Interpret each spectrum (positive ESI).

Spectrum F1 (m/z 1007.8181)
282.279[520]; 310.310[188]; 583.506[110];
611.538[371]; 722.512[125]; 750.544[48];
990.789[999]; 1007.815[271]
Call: Best ion formula, uncertain: C59H112N2O8P+. Estimated probability 0.65. RT 8.6 min.
Peak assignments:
- 282.279 C18H36NO+
- 310.310 C20H40NO+
- 722.512 C41H73NO7P+
- 750.544 C43H77NO7P+
- 990.789 C59H109NO8P+ (NH3 lost)
- 1007.815 precursor
Structure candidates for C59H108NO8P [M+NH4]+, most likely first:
- CCCCCC=CCC=CCC=CCC=CCCCC(=O)OC(COC=CCCCCCCCCCCCCCCCC)COP(=O)(O)OCCNC(=O)CCCCCCCCCCCCCCC, p=27%
- CCC=CCC=CCC=CCC=CCC=CCCCCCCCCCCCCCCCCCCCCCC(=O)OCC(O)COP(=O)(O)OCCNC(=O)CCCCCCCCCCCCCCC, p=7%
- not listed, p=66%

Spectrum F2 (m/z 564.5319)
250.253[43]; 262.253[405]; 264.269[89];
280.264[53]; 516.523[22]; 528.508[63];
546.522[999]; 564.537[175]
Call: A weak lead: Cer 36:2;O2, C36H69NO3, [M+H]+. Estimated probability 0.58. RT 7.0 min.
Peak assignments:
- 250.253 C17H32N+
- 262.253 C18H32N+
- 264.269 C18H34N+
- 280.264 C18H34NO+
- 546.522 C36H68NO2+ (H2O lost)
- 564.537 precursor

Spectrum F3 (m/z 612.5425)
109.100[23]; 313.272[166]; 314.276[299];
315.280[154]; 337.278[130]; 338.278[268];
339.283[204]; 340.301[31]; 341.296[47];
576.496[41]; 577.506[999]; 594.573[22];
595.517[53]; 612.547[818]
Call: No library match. Candidate ion formulas, none certain: C39H70N3O2+ (score 0.49, explains 62%). Neutral losses: H2O + NH3 to 577.506. RT 7.6 min.

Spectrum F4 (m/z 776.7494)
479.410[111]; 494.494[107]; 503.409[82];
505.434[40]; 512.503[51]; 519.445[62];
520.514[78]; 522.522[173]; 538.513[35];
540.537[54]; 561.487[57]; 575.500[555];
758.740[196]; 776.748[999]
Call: Best ion formula, uncertain: C50H98NO4+. A better scan would help confirm this. RT 9.5 min.

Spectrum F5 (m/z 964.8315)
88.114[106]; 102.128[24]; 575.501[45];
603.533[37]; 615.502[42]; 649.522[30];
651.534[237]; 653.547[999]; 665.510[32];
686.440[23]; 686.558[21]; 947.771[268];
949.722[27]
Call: Ion C62H110NO6+, likely [M+NH4]+ of C62H106O6; structure open. Estimated probability 0.87. RT 9.9 min.
Peak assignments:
- 575.501 C37H67O4+
- 615.502 C39H67O5+
- 651.534 C43H71O4+
- 653.547 C43H73O4+

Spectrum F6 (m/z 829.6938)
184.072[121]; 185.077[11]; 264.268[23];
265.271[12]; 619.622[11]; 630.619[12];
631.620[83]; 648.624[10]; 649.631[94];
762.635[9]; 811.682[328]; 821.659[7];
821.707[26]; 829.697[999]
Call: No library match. No formula scored well. Neutral losses: H2O to 811.682, C6H12O6 to 649.631. RT 8.2 min.

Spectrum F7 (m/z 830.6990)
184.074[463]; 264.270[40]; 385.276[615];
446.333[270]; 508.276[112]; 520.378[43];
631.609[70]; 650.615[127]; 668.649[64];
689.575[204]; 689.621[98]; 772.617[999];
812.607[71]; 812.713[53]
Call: Likely the lipid PC O-40:1 (C48H96NO7P, [M+H]+). Estimated probability 0.81. RT 7.7 min.
Peak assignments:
- 184.074 C5H15NO4P+
- 264.270 C18H34N+
- 385.276 C25H37O3+
- 520.378 C27H55NO6P+
- 689.621 C41H86O5P+ (C7H11NO2 lost)
- 772.617 C44H87NO7P+ (C4H10 lost)

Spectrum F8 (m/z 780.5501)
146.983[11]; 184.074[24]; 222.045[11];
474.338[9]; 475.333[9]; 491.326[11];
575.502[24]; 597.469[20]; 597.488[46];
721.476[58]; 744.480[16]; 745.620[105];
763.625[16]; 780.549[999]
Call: Best ion formula, uncertain: C42H80NNaO8P+. The call may need more than this one scan. Estimated probability 0.69. RT 9.5 min.
Peak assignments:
- 146.983 C4H4O4P+
- 475.333 C27H49NaO3P+
- 491.326 C27H49NaO4P+
- 721.476 C39H71NaO8P+ (C3H9N lost)
- 780.549 precursor

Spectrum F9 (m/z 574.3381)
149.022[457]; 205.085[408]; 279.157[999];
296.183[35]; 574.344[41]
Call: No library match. Candidate ion formulas, none certain: C32H48NO8+ (score 0.16, explains 100%). RT 9.2 min.

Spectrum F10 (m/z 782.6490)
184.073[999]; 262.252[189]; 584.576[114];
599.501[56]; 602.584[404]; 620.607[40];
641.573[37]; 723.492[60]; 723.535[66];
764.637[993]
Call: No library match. No formula scored well. Neutral losses: H2O to 764.637, C6H12O6 to 602.584. RT 7.5 min.

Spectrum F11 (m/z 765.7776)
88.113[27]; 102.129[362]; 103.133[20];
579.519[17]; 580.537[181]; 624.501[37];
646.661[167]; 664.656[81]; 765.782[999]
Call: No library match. No formula scored well. Fragments with one fitting formula: 102.129 C6H16N+, 88.113 C5H14N+. RT 9.1 min.

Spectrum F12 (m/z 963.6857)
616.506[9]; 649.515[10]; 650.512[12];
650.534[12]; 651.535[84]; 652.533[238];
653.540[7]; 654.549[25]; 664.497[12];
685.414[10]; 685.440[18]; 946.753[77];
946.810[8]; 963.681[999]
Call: Best ion formula, uncertain: C61H96KO6+. RT 9.7 min.
Peak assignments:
- 652.533 C45H73K+•
- 654.549 C45H75K+•
- 963.681 precursor

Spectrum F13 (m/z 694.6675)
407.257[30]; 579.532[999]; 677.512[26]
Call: Reads as inorganic or metal-containing ion. Estimated probability 0.80. RT 8.4 min.

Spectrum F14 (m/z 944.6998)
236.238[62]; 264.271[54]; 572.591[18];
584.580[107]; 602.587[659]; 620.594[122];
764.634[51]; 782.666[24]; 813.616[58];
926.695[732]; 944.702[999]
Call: A weak lead: Hex2Cer 40:2;O2, C52H97NO13, [M+H]+. Estimated probability 0.60. RT 7.1 min.
Peak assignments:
- 236.238 C16H30N+
- 584.580 C40H74NO+
- 602.587 C40H76NO2+
- 620.594 C40H78NO3+
- 926.695 C52H96NO12+ (H2O lost)
- 944.702 precursor

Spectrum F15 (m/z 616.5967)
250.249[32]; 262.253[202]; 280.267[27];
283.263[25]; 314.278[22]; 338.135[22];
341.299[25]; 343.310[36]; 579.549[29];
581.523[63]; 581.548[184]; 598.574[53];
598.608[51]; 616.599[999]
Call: Best ion formula, uncertain: C41H78NO2+. A better scan would help confirm this. RT 8.4 min.

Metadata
Sample origin: Homo sapiens
Study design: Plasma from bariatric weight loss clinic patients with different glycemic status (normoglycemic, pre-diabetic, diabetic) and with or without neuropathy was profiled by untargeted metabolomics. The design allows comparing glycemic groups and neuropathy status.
Material: plasma
Method: reversed-phase LC-MS positive mode QTOF
Clinical group: normoglycemic
Neuropathy: present
Data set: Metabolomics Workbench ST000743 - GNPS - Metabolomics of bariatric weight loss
